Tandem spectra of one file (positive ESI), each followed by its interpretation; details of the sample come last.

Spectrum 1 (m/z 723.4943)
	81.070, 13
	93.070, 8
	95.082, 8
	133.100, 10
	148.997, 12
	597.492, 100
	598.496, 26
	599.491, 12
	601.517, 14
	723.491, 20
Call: Tentative composition C41H72O8P+. A better scan would help confirm this. tR 9.7 min.

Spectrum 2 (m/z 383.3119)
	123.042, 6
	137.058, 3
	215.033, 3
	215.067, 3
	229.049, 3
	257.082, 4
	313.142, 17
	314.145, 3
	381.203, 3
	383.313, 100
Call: No confident match or formula. tR 10.0 min.

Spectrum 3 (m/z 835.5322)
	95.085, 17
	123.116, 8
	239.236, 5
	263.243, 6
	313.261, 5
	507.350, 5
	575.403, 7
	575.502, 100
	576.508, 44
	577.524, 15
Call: Likely formula C43H79O13P ([M+H]+, ion C43H80O13P+). Class: Glycerophospholipids. Confidence 0.83. tR 9.9 min.
Peak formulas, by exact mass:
- 575.502 C37H67O4+
- 123.116 C9H15+
- 95.085 C7H11+

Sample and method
Organism: Citrus sinensis
Mass spectrometer: maXis 4G
Preparation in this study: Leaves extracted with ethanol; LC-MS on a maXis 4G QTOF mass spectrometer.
Study design: Leaf tissue of sweet orange trees from orchards was profiled by untargeted metabolomics. Trees include huanglongbing (greening) affected trees and survivor trees with modest decline.
Method: maXis 4G LC-MS
Material: leaf
Extract: ethanol
Data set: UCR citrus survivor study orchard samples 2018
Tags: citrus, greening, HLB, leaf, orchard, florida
